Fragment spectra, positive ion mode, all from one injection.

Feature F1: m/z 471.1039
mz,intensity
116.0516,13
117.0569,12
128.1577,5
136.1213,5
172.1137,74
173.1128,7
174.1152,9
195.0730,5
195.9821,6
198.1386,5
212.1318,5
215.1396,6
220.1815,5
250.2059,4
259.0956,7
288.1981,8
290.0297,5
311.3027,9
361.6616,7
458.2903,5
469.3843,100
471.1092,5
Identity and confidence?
Ion formula probably C26H16N4NaO4+. This ion alone may not settle the call. Observed at 7.3 min.

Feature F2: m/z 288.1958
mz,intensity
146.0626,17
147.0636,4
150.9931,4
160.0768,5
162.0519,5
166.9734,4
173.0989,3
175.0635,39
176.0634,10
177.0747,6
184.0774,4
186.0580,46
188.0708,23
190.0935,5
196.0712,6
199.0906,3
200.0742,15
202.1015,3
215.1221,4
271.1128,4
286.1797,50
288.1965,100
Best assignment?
Ion formula probably C18H26NO2+. This scan alone may not settle the call. Observed at 8.3 min.

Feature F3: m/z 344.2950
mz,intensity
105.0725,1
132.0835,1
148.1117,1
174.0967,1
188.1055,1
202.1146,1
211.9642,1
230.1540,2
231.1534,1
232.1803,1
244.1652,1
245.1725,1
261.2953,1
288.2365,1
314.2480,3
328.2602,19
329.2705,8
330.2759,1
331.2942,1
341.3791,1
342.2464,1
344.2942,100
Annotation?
Ion formula probably C23H38NO+. Confidence 0.64. Observed at 7.4 min.
Annotated peaks: m/z 188.1055 C12H14NO+ | m/z 230.1540 C15H20NO+ | m/z 314.2480 C21H32NO+ (loss of C2H6) | m/z 328.2602 C22H34NO+ (loss of CH4) | m/z 344.2942 precursor

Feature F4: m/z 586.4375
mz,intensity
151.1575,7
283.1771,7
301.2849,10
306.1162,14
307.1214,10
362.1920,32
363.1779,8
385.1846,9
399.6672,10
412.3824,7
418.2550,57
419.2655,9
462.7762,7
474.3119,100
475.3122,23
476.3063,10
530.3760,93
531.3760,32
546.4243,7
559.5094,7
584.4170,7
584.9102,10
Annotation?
Ion C36H61NO3P+, likely [M+H]+ of C36H60NO3P; structure open. Likely class: Benzene and substituted derivatives. Confidence 0.77. Observed at 8.3 min.
Structure candidates for C36H60NO3P [M+H]+, most likely first: CCCCN(CCCC)P(=O)(Oc1ccc(C(C)(C)C)cc1C(C)(C)C)Oc1ccc(C(C)(C)C)cc1C(C)(C)C (in silico): 0.11 | CC(C)(C)c1cc(C(C)(C)C)c(OP(N)(=O)Oc2c(C(C)(C)C)cc(C(C)(C)C)cc2C(C)(C)C)c(C(C)(C)C)c1 (in silico): 0.03 | none of these: 0.86
Annotated peaks: m/z 362.1920 C20H29NO3P+ | m/z 418.2550 C24H37NO3P+ | m/z 474.3119 C28H45NO3P+ | m/z 530.3760 C32H53NO3P+ (loss of C4H8)

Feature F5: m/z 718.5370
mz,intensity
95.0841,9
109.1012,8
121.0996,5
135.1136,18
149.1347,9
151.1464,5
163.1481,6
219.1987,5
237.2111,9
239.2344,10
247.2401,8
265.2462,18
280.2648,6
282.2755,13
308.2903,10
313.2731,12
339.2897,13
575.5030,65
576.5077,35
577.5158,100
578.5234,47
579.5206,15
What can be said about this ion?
Ion C39H77NO8P+, likely [M+H]+ of C39H76NO8P; structure open. Likely class: Glycerophospholipids. This scan alone may not settle the call. Confidence 0.84. Observed at 8.6 min.
Annotated peaks: m/z 95.0841 C7H11+ | m/z 109.1012 C8H13+ | m/z 121.0996 C9H13+ | m/z 151.1464 C11H19+ | m/z 163.1481 C12H19+ | m/z 239.2344 C16H31O+ | m/z 247.2401 C18H31+ | m/z 280.2648 C18H34NO+ | m/z 313.2731 C19H37O3+ | m/z 339.2897 C21H39O3+ | m/z 575.5030 C37H67O4+ | m/z 576.5077 C33H71NO4P+ | m/z 577.5158 C37H69O4+ | m/z 578.5234 C33H73NO4P+

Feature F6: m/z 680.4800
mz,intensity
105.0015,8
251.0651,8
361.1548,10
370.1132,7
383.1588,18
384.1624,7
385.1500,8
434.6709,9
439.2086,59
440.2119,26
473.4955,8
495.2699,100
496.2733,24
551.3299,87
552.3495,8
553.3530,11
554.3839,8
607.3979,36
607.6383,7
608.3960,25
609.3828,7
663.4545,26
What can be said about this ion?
Likely Tris(2,4-di-tert-butylphenyl)phosphate, CC(C)(C)c1ccc(OP(=O)(Oc2ccc(C(C)(C)C)cc2C(C)(C)C)Oc2ccc(C(C)(C)C)cc2C(C)(C)C)c(C(C)(C)C)c1 (C42H63O4P, [M+NH4]+). Likely class: Organic phosphoric acids and derivatives. Confidence 0.81. Observed at 7.8 min.
Structure candidates for C42H63O4P [M+NH4]+, most likely first: Tris(2,4-di-tert-butylphenyl)phosphate, CC(C)(C)c1ccc(OP(=O)(Oc2ccc(C(C)(C)C)cc2C(C)(C)C)Oc2ccc(C(C)(C)C)cc2C(C)(C)C)c(C(C)(C)C)c1: 0.81 | none of these: 0.19
Annotated peaks: m/z 495.2699 C30H40O4P+ | m/z 551.3299 C34H48O4P+ | m/z 607.3979 C38H56O4P+ (loss of C4H11N) | m/z 663.4545 C42H64O4P+ (loss of NH3)

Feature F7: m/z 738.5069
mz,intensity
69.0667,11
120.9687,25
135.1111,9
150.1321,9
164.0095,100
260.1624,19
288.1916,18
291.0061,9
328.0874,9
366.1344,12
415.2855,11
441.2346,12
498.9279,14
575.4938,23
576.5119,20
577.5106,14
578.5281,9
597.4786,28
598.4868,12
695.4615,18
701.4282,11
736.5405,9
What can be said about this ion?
A weak lead: PE 34:2, C39H74NO8P, [M+Na]+. Confidence 0.58. Observed at 8.5 min.
Annotated peaks: m/z 120.9687 C2H2O4P+ | m/z 288.1916 C16H27NNaO2+ | m/z 441.2346 C21H39NaO6P+ | m/z 695.4615 C37H69NaO8P+ (loss of C2H5N)

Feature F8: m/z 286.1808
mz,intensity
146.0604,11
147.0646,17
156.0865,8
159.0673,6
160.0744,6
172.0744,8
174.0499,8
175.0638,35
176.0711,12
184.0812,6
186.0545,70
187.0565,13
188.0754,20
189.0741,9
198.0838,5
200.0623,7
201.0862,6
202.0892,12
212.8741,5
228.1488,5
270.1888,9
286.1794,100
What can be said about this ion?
Ion C18H24NO2+, likely [M+H]+ of C18H23NO2; structure open. Confidence 0.79. Observed at 8.5 min.
Structure candidates for C18H23NO2 [M+H]+, most likely first: 1-hydroxy-2-(non-1-en-1-yl)quinolin-4-one, CCCCCCCC=Cc1cc(=O)c2ccccc2n1O: 0.14 | 1-hydroxy-2-[(E)-non-2-enyl]quinolin-4-one, CCCCCCC=CCc1cc(=O)c2ccccc2n1O: 0.04 | none of these: 0.82
Annotated peaks: m/z 146.0604 C9H8NO+ | m/z 160.0744 C10H10NO+ | m/z 172.0744 C11H10NO+ | m/z 176.0711 C10H10NO2+ | m/z 186.0545 C11H8NO2+ | m/z 286.1794 precursor

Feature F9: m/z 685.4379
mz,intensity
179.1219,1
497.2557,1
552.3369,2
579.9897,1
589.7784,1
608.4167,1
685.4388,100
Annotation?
Tentatively Tris(2,4-di-tert-butylphenyl)phosphate, CC(C)(C)c1ccc(OP(=O)(Oc2ccc(C(C)(C)C)cc2C(C)(C)C)Oc2ccc(C(C)(C)C)cc2C(C)(C)C)c(C(C)(C)C)c1 or a related isomer (C42H63O4P, [M+Na]+). This ion alone may not settle the call. Confidence 0.70. Observed at 7.8 min.

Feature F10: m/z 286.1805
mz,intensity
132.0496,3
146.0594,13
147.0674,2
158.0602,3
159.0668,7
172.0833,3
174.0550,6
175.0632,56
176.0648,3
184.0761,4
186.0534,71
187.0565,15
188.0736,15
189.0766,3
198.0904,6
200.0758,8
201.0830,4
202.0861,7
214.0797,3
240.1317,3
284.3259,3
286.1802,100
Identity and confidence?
Probably not a sample metabolite as such: calcium adduct ion, CaC15H29NNa+. Confidence 0.79. Observed at 7.2 min.

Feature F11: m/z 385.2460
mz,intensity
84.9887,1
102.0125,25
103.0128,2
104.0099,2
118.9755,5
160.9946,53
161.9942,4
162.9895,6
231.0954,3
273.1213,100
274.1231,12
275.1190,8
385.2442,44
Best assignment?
Ion C19H37N4S2+, likely [M+H]+ of C19H36N4S2; structure open. Confidence 0.83. Observed at 7.3 min.
Structure candidates for C19H36N4S2 [M+H]+, most likely first: 4,6-bis(octylsulfanyl)-1,3,5-triazin-2-amine, CCCCCCCCSc1nc(N)nc(SCCCCCCCC)n1: 0.23 | 6-(dioctylamino)-1H-1,3,5-triazine-2,4-dithione, CCCCCCCCN(CCCCCCCC)c1nc(=S)[nH]c(=S)[nH]1: 0.09 | CCCCC(CC)CSc1nc(N)nc(SCC(CC)CCCC)n1 (in silico): 0.07 | 6-[bis(2-ethylhexyl)amino]-1H-1,3,5-triazine-2,4-dithione, CCCCC(CC)CN(CC(CC)CCCC)c1nc(=S)[nH]c(=S)[nH]1: 0.03 | none of these: 0.58
Annotated peaks: m/z 273.1213 C11H21N4S2+ | m/z 385.2442 precursor

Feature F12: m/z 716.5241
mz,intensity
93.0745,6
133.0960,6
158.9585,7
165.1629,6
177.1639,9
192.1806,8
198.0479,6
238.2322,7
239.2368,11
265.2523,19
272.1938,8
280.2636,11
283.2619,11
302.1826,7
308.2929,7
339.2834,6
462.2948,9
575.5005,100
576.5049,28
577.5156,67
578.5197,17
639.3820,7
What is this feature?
Ion C39H75NO8P+, likely [M+H]+ of C39H74NO8P; structure open. Likely class: Glycerophospholipids. Confidence 0.92. Observed at 8.5 min.
Annotated peaks: m/z 165.1629 C12H21+ | m/z 177.1639 C13H21+ | m/z 239.2368 C16H31O+ | m/z 265.2523 C18H33O+ | m/z 280.2636 C18H34NO+ | m/z 283.2619 C18H35O2+ | m/z 308.2929 C20H38NO+ | m/z 462.2948 C23H45NO6P+ | m/z 575.5005 C37H67O4+

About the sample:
Sample origin: Pseudomonas aeruginosa
Acquired on: microTOF LC
This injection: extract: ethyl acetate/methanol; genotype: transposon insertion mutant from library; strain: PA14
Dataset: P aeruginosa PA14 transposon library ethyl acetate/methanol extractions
Keywords: proteomics
